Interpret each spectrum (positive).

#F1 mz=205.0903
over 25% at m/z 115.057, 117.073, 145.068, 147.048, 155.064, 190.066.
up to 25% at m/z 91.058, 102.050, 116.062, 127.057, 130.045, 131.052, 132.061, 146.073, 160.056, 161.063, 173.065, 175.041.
Precursor loses C2H4O2 to 145.068. Formula candidates: C9H17O3S+ (87% of fragment height). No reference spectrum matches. Retention 3.5 min.

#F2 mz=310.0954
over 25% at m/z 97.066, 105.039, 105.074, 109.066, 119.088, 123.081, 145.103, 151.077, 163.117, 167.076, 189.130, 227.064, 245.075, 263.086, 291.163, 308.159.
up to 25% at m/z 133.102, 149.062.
No confident formula. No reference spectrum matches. Retention 3.5 min.

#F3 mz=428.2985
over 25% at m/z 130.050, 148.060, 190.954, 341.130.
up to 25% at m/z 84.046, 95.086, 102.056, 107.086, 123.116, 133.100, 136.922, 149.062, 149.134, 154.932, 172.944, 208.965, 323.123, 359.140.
Likely formula C23H41NO6 ([M+H]+, ion C23H42NO6+). Class: Carboxylic acids and derivatives. A better scan would help confirm this. Retention 5.9 min.

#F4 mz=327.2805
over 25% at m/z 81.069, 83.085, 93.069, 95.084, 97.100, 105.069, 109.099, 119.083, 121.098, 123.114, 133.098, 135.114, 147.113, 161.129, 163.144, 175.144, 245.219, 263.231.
Low-mass fragments fit 83.085 C6H11+. No confident formula. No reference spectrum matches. Retention 6.8 min.

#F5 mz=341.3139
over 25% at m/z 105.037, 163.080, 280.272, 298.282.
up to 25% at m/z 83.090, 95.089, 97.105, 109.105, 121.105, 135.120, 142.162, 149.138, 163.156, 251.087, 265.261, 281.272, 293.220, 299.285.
No confident formula. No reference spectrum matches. Retention 7.5 min.

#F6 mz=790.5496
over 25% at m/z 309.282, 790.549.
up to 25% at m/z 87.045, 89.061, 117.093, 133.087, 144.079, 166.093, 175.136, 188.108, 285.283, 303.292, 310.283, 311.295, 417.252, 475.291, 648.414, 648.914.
Low-mass fragments fit 89.061 C4H9O2+, 87.045 C4H7O2+. No confident formula. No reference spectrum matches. Retention 10.0 min.

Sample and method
Source: Homo sapiens
Instrument: maXis
Study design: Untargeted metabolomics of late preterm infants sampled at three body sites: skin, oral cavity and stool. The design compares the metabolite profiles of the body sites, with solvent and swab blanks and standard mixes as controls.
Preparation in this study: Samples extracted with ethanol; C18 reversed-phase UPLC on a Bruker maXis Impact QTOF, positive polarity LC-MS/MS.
Clinical group: healthy late preterm infant
Method: C18 RP-UPLC maXis Impact positive mode
Material: feces
Tags: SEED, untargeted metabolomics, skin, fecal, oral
